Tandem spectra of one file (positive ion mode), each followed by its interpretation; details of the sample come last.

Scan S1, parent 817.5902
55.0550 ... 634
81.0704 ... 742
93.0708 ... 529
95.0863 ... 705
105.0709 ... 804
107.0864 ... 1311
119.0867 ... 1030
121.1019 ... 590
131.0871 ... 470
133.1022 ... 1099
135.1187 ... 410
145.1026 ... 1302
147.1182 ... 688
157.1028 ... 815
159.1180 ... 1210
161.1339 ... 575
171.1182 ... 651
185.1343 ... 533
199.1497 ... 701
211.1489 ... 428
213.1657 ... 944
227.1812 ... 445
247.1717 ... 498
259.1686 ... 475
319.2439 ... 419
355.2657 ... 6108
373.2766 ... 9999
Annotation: Ion formula probably C48H81O10+. This scan alone may not settle the call. Estimated probability 0.87. RT = 6.2 min.
Candidates for C24H40O5 [2M+H]+, with the chance of each: cholic acid, CC(CCC(=O)O)C1CCC2C3C(O)CC4CC(O)CCC4(C)C3CC(O)C12C (0.30); something else (0.70)
Peak formulas, by exact mass: 55.0550 C4H7+; 81.0704 C6H9+; 93.0708 C7H9+; 95.0863 C7H11+; 105.0709 C8H9+; 107.0864 C8H11+; 119.0867 C9H11+; 121.1019 C9H13+; 131.0871 C10H11+; 133.1022 C10H13+; 135.1187 C10H15+; 145.1026 C11H13+; 147.1182 C11H15+; 157.1028 C12H13+; 159.1180 C12H15+; 161.1339 C12H17+; 171.1182 C13H15+; 185.1343 C14H17+; 199.1497 C15H19+; 211.1489 C16H19+; 213.1657 C16H21+; 227.1812 C17H23+; 247.1717 C16H23O2+; 259.1686 C17H23O2+; 319.2439 C24H31+; 355.2657 C24H35O2+; 373.2766 C24H37O3+

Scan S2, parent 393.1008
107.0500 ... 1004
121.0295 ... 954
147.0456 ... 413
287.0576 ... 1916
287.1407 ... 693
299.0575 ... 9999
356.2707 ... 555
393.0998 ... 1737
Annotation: Ion C22H17O7+, likely [M+H]+ of C22H16O7; structure open. This scan alone may not settle the call. Estimated probability 0.73. RT = 6.2 min.
Peak formulas, by exact mass: 107.0500 C7H7O+; 121.0295 C7H5O2+; 147.0456 C9H7O2+; 287.0576 C15H11O6+; 299.0575 C16H11O6+ loss of C6H6O; 393.0998 C22H17O7+ precursor

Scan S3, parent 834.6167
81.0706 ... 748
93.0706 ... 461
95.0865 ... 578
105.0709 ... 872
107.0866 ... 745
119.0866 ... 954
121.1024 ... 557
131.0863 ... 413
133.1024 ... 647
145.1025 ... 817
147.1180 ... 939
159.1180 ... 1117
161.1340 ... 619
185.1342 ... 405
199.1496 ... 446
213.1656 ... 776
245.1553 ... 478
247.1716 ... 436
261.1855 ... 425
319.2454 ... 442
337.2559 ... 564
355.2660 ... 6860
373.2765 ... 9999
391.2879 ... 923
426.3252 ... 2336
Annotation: Tentatively Muricholic acid, CC(CCC(=O)O)C1CCC2C3C(O)C(O)C4CC(O)CCC4(C)C3CCC12C (C24H40O5, [2M+NH4]+). Likely class: Steroids and steroid derivatives. This ion alone may not settle the call. Estimated probability 0.67. RT = 6.2 min.
Peak formulas, by exact mass: 81.0706 C6H9+; 93.0706 C7H9+; 95.0865 C7H11+; 105.0709 C8H9+; 107.0866 C8H11+; 119.0866 C9H11+; 121.1024 C9H13+; 131.0863 C10H11+; 133.1024 C10H13+; 145.1025 C11H13+; 147.1180 C11H15+; 159.1180 C12H15+; 161.1340 C12H17+; 185.1342 C14H17+; 199.1496 C15H19+; 213.1656 C16H21+; 245.1553 C16H21O2+; 247.1716 C16H23O2+; 261.1855 C17H25O2+; 355.2660 C24H35O2+; 373.2765 C24H37O3+; 426.3252 C24H44NO5+

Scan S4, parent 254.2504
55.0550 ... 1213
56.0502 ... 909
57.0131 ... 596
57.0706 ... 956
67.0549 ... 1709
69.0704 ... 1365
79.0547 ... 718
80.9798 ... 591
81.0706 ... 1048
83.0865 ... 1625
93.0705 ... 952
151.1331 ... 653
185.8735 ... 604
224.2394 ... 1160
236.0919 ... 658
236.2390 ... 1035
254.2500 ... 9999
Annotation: Ion formula probably C16H32NO+. This scan alone may not settle the call. Estimated probability 0.67. RT = 6.3 min.
Peak formulas, by exact mass: 55.0550 C4H7+; 56.0502 C3H6N+; 57.0706 C4H9+; 67.0549 C5H7+; 69.0704 C5H9+; 79.0547 C6H7+; 81.0706 C6H9+; 83.0865 C6H11+; 93.0705 C7H9+; 224.2394 C15H30N+ loss of CH2O; 236.2390 C16H30N+ loss of H2O; 254.2500 C16H32NO+ precursor

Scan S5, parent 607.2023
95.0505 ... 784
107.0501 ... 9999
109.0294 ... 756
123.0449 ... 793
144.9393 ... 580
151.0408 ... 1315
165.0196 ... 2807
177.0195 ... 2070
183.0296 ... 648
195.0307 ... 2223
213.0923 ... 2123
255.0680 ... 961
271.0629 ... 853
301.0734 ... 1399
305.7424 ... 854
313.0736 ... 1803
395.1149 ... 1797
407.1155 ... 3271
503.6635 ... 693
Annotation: Ion formula probably C36H31O9+. This scan alone may not settle the call. Estimated probability 0.73. RT = 6.3 min.
Peak formulas, by exact mass: 95.0505 C6H7O+; 107.0501 C7H7O+; 109.0294 C6H5O2+; 123.0449 C7H7O2+; 151.0408 C8H7O3+; 165.0196 C8H5O4+; 177.0195 C9H5O4+; 183.0296 C8H7O5+; 195.0307 C9H7O5+; 213.0923 C14H13O2+; 255.0680 C15H11O4+; 271.0629 C15H11O5+; 301.0734 C16H13O6+; 313.0736 C17H13O6+; 395.1149 C22H19O7+; 407.1155 C23H19O7+

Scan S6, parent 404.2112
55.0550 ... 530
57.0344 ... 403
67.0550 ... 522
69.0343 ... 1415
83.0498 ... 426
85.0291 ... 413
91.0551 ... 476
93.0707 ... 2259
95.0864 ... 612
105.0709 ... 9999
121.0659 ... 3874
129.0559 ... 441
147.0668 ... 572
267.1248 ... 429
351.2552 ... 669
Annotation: Tentatively Prazobind, COc1cc2nc(N3CCN(C(=O)C4=CC5C=CC4CC5)CC3)nc(N)c2cc1OC or a related isomer (C23H27N5O3, [M+H-H2O]+). This scan alone may not settle the call. Estimated probability 0.64. RT = 6.3 min.
Candidates for C23H27N5O3 [M+H-H2O]+, with the chance of each: Prazobind, COc1cc2nc(N3CCN(C(=O)C4=CC5C=CC4CC5)CC3)nc(N)c2cc1OC (0.30); something else (0.70)
Peak formulas, by exact mass: 55.0550 C4H7+; 57.0344 C3H5O+; 67.0550 C5H7+; 69.0343 C4H5O+; 83.0498 C5H7O+; 85.0291 C4H5O2+; 91.0551 C7H7+; 93.0707 C7H9+; 95.0864 C7H11+; 105.0709 C8H9+; 121.0659 C8H9O+; 147.0668 C7H7N4+; 267.1248 C15H15N4O+

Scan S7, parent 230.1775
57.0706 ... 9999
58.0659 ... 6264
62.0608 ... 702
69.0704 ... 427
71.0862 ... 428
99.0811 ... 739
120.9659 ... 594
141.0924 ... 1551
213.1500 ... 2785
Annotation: Ion formula probably C12H24NO3+. This scan alone may not settle the call. Estimated probability 0.66. RT = 6.3 min.
Peak formulas, by exact mass: 57.0706 C4H9+; 58.0659 C3H8N+; 62.0608 C2H8NO+; 69.0704 C5H9+; 71.0862 C5H11+; 99.0811 C6H11O+; 141.0924 C8H13O2+ loss of C4H11NO; 213.1500 C12H21O3+ loss of NH3

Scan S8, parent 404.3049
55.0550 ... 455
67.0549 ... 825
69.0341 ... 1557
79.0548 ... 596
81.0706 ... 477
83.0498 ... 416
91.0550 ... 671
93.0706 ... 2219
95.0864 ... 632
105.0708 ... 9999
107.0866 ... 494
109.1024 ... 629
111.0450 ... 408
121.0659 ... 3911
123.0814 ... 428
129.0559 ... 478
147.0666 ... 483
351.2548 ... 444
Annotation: Ion C21H42NO6+, likely [M+NH4]+ of C21H38O6; structure open. Estimated probability 0.89. RT = 6.4 min.
Peak formulas, by exact mass: 55.0550 C4H7+; 67.0549 C5H7+; 69.0341 C4H5O+; 79.0548 C6H7+; 81.0706 C6H9+; 83.0498 C5H7O+; 91.0550 C7H7+; 93.0706 C7H9+; 95.0864 C7H11+; 105.0708 C8H9+; 107.0866 C8H11+; 109.1024 C8H13+; 111.0450 C6H7O2+; 121.0659 C8H9O+; 123.0814 C8H11O+; 129.0559 C6H9O3+; 147.0666 C6H11O4+; 351.2548 C21H35O4+ loss of 2 H2O + NH3

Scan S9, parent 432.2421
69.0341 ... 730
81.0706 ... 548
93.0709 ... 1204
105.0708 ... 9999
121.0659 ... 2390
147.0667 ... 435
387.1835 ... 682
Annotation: Ion formula probably C24H34NO6+. Estimated probability 0.85. RT = 6.4 min.
Peak formulas, by exact mass: 69.0341 C4H5O+; 81.0706 C6H9+; 93.0709 C7H9+; 105.0708 C8H9+; 121.0659 C8H9O+; 147.0667 C6H11O4+; 387.1835 C22H27O6+ loss of C2H7N

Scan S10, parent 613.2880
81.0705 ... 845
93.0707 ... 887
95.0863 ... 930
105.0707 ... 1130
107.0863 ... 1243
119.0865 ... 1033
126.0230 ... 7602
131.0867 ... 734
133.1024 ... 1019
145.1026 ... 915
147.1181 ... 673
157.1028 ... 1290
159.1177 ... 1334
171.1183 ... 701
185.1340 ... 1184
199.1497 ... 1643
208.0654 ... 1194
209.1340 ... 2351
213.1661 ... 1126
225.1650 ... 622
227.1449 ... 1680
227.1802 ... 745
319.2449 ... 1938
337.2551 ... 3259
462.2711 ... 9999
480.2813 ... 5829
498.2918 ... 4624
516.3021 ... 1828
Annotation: Tentatively 3-Sulfocholyltaurine, CC(CCC(=O)NCCS(=O)(=O)O)C1CCC2C3C(O)CC4CC(OS(=O)(=O)O)CCC4(C)C3CC(O)C12C or a related isomer (C26H45NO10S2, [M+NH4]+). Estimated probability 0.52. RT = 6.4 min.
Candidates for C26H45NO10S2 [M+NH4]+, with the chance of each: 3-Sulfocholyltaurine, CC(CCC(=O)NCCS(=O)(=O)O)C1CCC2C3C(O)CC4CC(OS(=O)(=O)O)CCC4(C)C3CC(O)C12C (0.26); CC(CCC(=O)NCCS(=O)(=O)O)C1CCC2C3C(OS(=O)(=O)O)CC4CC(O)CCC4(C)C3CC(O)C12C (0.16); something else (0.58)
Peak formulas, by exact mass: 81.0705 C6H9+; 93.0707 C7H9+; 95.0863 C7H11+; 105.0707 C8H9+; 107.0863 C8H11+; 119.0865 C9H11+; 126.0230 C2H8NO3S+; 131.0867 C10H11+; 133.1024 C10H13+; 145.1026 C11H13+; 147.1181 C11H15+; 157.1028 C12H13+; 159.1177 C12H15+; 171.1183 C13H15+; 208.0654 C7H14NO4S+; 227.1802 C17H23+; 498.2918 C23H48NO6S2+; 516.3021 C26H46NO7S+ loss of H3NO3S

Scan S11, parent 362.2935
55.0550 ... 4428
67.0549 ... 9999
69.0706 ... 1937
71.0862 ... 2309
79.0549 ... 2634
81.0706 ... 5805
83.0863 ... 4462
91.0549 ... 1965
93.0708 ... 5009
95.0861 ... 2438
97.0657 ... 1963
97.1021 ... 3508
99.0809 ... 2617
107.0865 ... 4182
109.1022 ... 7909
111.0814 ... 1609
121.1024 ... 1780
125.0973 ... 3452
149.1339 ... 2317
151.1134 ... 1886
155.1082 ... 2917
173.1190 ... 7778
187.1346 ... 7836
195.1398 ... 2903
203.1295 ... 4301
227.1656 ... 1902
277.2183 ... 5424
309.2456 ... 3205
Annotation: Ion C19H40NO5+, likely [M+NH4]+ of C19H36O5; structure open. This scan alone may not settle the call. Estimated probability 0.83. RT = 6.4 min.
Peak formulas, by exact mass: 55.0550 C4H7+; 67.0549 C5H7+; 69.0706 C5H9+; 71.0862 C5H11+; 79.0549 C6H7+; 81.0706 C6H9+; 83.0863 C6H11+; 91.0549 C7H7+; 93.0708 C7H9+; 95.0861 C7H11+; 97.0657 C6H9O+; 97.1021 C7H13+; 99.0809 C6H11O+; 107.0865 C8H11+; 109.1022 C8H13+; 111.0814 C7H11O+; 121.1024 C9H13+; 125.0973 C8H13O+; 149.1339 C11H17+; 151.1134 C10H15O+; 155.1082 C9H15O2+; 173.1190 C9H17O3+; 187.1346 C10H19O3+; 195.1398 C12H19O2+; 203.1295 C10H19O4+; 277.2183 C18H29O2+ loss of CH11NO3; 309.2456 C19H33O3+ loss of 2 H2O + NH3

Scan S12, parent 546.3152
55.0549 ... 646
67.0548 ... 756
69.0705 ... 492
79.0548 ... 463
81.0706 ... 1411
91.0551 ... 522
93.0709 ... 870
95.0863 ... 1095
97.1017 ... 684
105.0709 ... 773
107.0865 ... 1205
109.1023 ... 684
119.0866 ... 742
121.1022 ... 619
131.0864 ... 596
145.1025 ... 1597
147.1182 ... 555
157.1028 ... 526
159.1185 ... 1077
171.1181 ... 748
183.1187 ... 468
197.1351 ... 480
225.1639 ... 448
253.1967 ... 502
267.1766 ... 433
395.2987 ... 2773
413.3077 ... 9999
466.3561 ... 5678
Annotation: Ion formula C27H48NO8S+; adduct and structure open. Likely class: Steroids and steroid derivatives. This scan alone may not settle the call. Estimated probability 0.92. RT = 6.5 min.
Peak formulas, by exact mass: 55.0549 C4H7+; 67.0548 C5H7+; 69.0705 C5H9+; 79.0548 C6H7+; 81.0706 C6H9+; 91.0551 C7H7+; 93.0709 C7H9+; 95.0863 C7H11+; 97.1017 C7H13+; 105.0709 C8H9+; 107.0865 C8H11+; 109.1023 C8H13+; 119.0866 C9H11+; 121.1022 C9H13+; 131.0864 C10H11+; 145.1025 C11H13+; 147.1182 C11H15+; 157.1028 C12H13+; 159.1185 C12H15+; 171.1181 C13H15+; 225.1639 C17H21+; 413.3077 C24H45O3S+; 466.3561 C27H48NO5+ loss of SO3

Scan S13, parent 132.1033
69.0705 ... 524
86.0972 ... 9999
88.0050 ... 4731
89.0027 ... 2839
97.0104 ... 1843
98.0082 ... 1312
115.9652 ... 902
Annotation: Ion formula probably C6H14NO2+. This scan alone may not settle the call. Much of the strong signal is not assigned to this ion. RT = 6.5 min

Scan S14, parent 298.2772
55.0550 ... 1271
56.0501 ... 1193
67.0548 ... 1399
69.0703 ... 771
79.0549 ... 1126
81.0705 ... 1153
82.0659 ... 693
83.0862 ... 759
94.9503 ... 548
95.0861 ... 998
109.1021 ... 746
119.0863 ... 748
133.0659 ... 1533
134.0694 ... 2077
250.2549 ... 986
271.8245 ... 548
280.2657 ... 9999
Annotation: Ion formula probably C18H36NO2+. This scan alone may not settle the call. Estimated probability 0.81. RT = 6.5 min.
Peak formulas, by exact mass: 55.0550 C4H7+; 56.0501 C3H6N+; 67.0548 C5H7+; 69.0703 C5H9+; 79.0549 C6H7+; 81.0705 C6H9+; 82.0659 C5H8N+; 83.0862 C6H11+; 95.0861 C7H11+; 109.1021 C8H13+; 119.0863 C9H11+; 250.2549 C17H32N+ loss of CH4O2; 280.2657 C18H34NO+ loss of H2O

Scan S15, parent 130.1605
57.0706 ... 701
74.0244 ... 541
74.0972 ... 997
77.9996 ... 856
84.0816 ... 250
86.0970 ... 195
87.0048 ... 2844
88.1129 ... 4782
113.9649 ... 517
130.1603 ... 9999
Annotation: Ion formula probably C8H20N+. Likely class: Organonitrogen compounds. This scan alone may not settle the call. Estimated probability 0.89. RT = 6.5 min.
Peak formulas, by exact mass: 57.0706 C4H9+ loss of C4H11N; 74.0972 C4H12N+ loss of C4H8; 86.0970 C5H12N+ loss of C3H8; 88.1129 C5H14N+ loss of C3H6; 130.1603 C8H20N+ precursor

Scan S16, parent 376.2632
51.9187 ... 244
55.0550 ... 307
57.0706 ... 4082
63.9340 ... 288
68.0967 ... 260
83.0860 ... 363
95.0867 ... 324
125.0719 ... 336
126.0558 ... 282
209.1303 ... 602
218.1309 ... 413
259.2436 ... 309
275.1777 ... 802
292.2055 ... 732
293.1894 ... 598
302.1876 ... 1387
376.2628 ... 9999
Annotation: [M+H]+ of C21H33N3O3, probably CC(C)(C)C(=O)Nc1cc(NC(=O)C(C)(C)C)cc(NC(=O)C(C)(C)C)c1. Estimated probability 0.73. RT = 6.5 min.
Candidates for C21H33N3O3 [M+H]+, with the chance of each: CC(C)(C)C(=O)Nc1cc(NC(=O)C(C)(C)C)cc(NC(=O)C(C)(C)C)c1 (0.73); something else (0.27)
Peak formulas, by exact mass: 55.0550 C4H7+; 57.0706 C4H9+ (piece *C(C)(C)C); 83.0860 C6H11+; 95.0867 C7H11+; 125.0719 C6H9N2O+; 126.0558 C6H8NO2+; 209.1303 C11H17N2O2+; 259.2436 C19H31+; 275.1777 C16H23N2O2+ (piece *c1cc(NC(=O)C(C)(C)C)cc(NC(=O)C(C)(C)C)c1); 302.1876 C17H24N3O2+ loss of C4H10O; 376.2628 C21H34N3O3+ precursor

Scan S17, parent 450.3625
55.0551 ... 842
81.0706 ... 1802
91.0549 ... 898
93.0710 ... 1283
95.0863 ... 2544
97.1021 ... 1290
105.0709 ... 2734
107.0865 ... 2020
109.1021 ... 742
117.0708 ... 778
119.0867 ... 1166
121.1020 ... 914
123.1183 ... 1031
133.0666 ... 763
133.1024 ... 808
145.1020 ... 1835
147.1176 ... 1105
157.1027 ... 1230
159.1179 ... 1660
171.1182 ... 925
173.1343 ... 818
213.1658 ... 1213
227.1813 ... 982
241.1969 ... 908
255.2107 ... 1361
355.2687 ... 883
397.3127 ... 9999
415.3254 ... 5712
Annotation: Ion C27H48NO4+, likely [M+NH4]+ of C27H44O4; structure open. Estimated probability 0.86. RT = 6.5 min.
Candidates for C27H44O4 [M+NH4]+, with the chance of each: 3beta,7alpha-Dihydroxy-5-cholestenoate, CC(CCCC(C)C1CCC2C3C(O)C=C4CC(O)CCC4(C)C3CCC12C)C(=O)O (0.17); CC(CCCC(C)C1CCC2C3=CCC4CC(O)CCC4(C)C3CC(O)C21C)C(=O)O (in silico) (0.03); something else (0.80)
Peak formulas, by exact mass: 55.0551 C4H7+; 81.0706 C6H9+; 91.0549 C7H7+; 93.0710 C7H9+; 95.0863 C7H11+; 97.1021 C7H13+; 105.0709 C8H9+; 107.0865 C8H11+; 109.1021 C8H13+; 117.0708 C9H9+; 119.0867 C9H11+; 121.1020 C9H13+; 123.1183 C9H15+; 133.0666 C9H9O+; 133.1024 C10H13+; 145.1020 C11H13+; 147.1176 C11H15+; 157.1027 C12H13+; 159.1179 C12H15+; 171.1182 C13H15+; 173.1343 C13H17+; 213.1658 C16H21+; 227.1813 C17H23+; 241.1969 C18H25+; 397.3127 C27H41O2+ loss of 2 H2O + NH3; 415.3254 C27H43O3+ loss of H2O + NH3

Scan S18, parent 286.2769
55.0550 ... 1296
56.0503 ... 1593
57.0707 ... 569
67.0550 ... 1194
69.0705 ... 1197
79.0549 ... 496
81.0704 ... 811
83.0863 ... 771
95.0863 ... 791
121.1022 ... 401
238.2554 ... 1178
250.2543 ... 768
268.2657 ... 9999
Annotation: Ion formula probably C17H36NO2+. This scan alone may not settle the call. Estimated probability 0.74. RT = 6.5 min.
Peak formulas, by exact mass: 55.0550 C4H7+; 56.0503 C3H6N+; 57.0707 C4H9+; 67.0550 C5H7+; 69.0705 C5H9+; 79.0549 C6H7+; 81.0704 C6H9+; 83.0863 C6H11+; 95.0863 C7H11+; 121.1022 C9H13+; 238.2554 C16H32N+ loss of CH4O2; 250.2543 C17H32N+ loss of 2 H2O; 268.2657 C17H34NO+ loss of H2O

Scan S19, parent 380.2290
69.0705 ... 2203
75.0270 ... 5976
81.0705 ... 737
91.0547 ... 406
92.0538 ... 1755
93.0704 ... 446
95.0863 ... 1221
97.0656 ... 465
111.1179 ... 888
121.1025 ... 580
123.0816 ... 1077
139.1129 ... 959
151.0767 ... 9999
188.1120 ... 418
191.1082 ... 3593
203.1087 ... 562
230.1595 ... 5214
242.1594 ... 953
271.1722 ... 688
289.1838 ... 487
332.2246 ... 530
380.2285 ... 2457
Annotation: Ion C21H34NO3S+, likely [M+H]+ of C21H33NO3S; structure open. This scan alone may not settle the call. Estimated probability 0.91. RT = 6.6 min.
Candidates for C21H33NO3S [M+H]+, with the chance of each: CSCCNC(=O)C(C)CCCC1(C)CCc2cc(O)c(C)c(C)c2O1 (in silico) (0.19); something else (0.81)
Peak formulas, by exact mass: 69.0705 C5H9+; 75.0270 C3H7S+; 81.0705 C6H9+; 91.0547 C7H7+; 92.0538 C3H10NS+; 93.0704 C7H9+; 95.0863 C7H11+; 97.0656 C6H9O+; 111.1179 C8H15+; 121.1025 C9H13+; 123.0816 C8H11O+; 139.1129 C9H15O+; 151.0767 C9H11O2+; 188.1120 C9H18NOS+; 230.1595 C12H24NOS+; 242.1594 C13H24NOS+; 380.2285 C21H34NO3S+ precursor

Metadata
Source: Mus musculus
Mass spectrometer: Q Exactive
Study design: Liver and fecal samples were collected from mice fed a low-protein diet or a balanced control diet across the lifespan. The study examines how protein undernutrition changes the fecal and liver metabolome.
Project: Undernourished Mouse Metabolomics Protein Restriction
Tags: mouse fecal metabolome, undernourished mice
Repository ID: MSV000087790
